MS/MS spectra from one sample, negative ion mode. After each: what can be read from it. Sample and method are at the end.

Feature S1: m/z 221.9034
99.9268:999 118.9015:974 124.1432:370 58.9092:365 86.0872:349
Likely inorganic or metal-containing ion. Retention 9.5 min. CE 53.

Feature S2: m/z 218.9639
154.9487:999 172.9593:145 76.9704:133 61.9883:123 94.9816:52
Tentative composition C3H7O7S2-. Retention 9.5 min. CE 53.
Fragment ions: 76.9704 = CHO2S-; 94.9816 = CH3O3S-; 154.9487 = C2H3O4S2- loss of CH2O2 + H2O; 172.9593 = C2H5O5S2- loss of CH2O2

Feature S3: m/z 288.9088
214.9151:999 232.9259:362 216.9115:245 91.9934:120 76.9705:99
Likely inorganic or metal-containing ion. Retention 9.5 min. CE 53.

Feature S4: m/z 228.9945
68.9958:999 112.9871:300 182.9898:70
Tentative composition C4H3F6O4-. Retention 9.6 min. CE 53.
Fragment ions: 68.9958 = CF3-; 182.9898 = C3HF6O2- loss of CH2O2

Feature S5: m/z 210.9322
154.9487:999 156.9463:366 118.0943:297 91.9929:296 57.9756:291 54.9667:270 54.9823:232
Likely inorganic or metal-containing ion. Retention 9.6 min. CE 53.

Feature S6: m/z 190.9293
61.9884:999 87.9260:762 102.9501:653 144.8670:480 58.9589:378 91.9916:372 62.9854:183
Likely inorganic or metal-containing ion. Retention 9.6 min. CE 53.

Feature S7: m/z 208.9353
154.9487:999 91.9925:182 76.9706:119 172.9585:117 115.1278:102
Likely inorganic or metal-containing ion. Retention 9.8 min. CE 53.

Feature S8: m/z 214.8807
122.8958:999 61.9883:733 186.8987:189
Likely inorganic or metal-containing ion. Retention 9.8 min. CE 53.

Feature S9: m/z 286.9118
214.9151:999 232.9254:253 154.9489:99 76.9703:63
Likely inorganic or metal-containing ion. Retention 9.8 min. CE 53.

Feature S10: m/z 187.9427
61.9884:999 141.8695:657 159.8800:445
Likely inorganic or metal-containing ion. This scan alone may not settle the call. The spectrum may be mixed. Retention 9.8 min. CE 53.

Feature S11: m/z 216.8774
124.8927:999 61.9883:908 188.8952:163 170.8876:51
Likely inorganic or metal-containing ion. Retention 9.8 min. CE 53.

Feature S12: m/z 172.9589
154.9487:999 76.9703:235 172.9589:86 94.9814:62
Likely inorganic or metal-containing ion. Retention 9.9 min. CE 53.

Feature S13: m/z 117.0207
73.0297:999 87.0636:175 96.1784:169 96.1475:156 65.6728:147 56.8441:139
Tentative composition C5HN4-. This ion alone may not settle the call. Retention 9.9 min. CE 53.

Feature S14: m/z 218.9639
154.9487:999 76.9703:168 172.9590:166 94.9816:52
Tentative composition C3H7O7S2-. Retention 9.9 min. CE 53.
Fragment ions: 76.9703 = CHO2S-; 94.9816 = CH3O3S-; 154.9487 = C2H3O4S2- loss of CH2O2 + H2O; 172.9590 = C2H5O5S2- loss of CH2O2

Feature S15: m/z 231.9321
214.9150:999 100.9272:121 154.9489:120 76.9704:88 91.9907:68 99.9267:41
Likely inorganic or metal-containing ion. Retention 9.9 min. CE 53.

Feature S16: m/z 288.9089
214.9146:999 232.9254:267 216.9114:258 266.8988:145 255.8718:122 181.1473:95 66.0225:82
Likely inorganic or metal-containing ion. Retention 10.0 min. CE 53.

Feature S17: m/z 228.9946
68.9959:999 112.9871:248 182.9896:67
Tentative composition C4H3F6O4-. Retention 10.0 min. CE 53.
Fragment ions: 68.9959 = CF3-; 182.9896 = C3HF6O2- loss of CH2O2

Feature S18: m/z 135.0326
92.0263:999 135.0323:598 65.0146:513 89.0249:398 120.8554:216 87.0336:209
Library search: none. Formula: undetermined. Neutral losses: HNCO to 92.0263. The spectrum may be mixed. Retention 10.0 min. CE 53.

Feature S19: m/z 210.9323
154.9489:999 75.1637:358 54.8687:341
Likely inorganic or metal-containing ion. This scan alone may not settle the call. Retention 10.1 min. CE 53.

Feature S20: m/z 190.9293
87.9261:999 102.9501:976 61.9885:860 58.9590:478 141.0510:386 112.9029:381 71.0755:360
Likely inorganic or metal-containing ion. Retention 10.1 min. CE 53.

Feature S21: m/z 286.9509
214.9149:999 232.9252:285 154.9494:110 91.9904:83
Likely inorganic or metal-containing ion. The spectrum may be mixed. Retention 10.1 min. CE 53.

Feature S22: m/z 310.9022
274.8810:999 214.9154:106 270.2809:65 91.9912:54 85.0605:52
Likely inorganic or metal-containing ion. This scan alone may not settle the call. Retention 10.1 min. CE 53.

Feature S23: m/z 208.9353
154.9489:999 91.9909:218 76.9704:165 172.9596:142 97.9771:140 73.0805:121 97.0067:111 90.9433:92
Likely inorganic or metal-containing ion. Retention 10.2 min. CE 53.

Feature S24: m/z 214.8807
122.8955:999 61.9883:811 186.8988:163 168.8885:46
Likely inorganic or metal-containing ion. Retention 10.2 min. CE 53.

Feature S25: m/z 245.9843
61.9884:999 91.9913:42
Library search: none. Formula candidates: C4H9NO7PS- 0.80. Retention 10.2 min. CE 53.

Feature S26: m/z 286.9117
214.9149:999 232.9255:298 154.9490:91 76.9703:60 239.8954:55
Likely inorganic or metal-containing ion. Retention 10.2 min. CE 53.

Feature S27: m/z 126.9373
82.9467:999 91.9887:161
Likely inorganic or metal-containing ion. This scan alone may not settle the call. Retention 10.2 min. CE 53.

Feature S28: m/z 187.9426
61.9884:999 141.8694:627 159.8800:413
Likely inorganic or metal-containing ion. This scan alone may not settle the call. The spectrum may be mixed. Retention 10.2 min. CE 53.

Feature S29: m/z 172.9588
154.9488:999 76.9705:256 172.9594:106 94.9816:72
Likely inorganic or metal-containing ion. Retention 10.3 min. CE 53.

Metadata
Instrument: Thermo Q Exactive Orbitrap
Study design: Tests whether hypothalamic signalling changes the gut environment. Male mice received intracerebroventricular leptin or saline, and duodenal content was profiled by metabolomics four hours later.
Run type: blank
Title: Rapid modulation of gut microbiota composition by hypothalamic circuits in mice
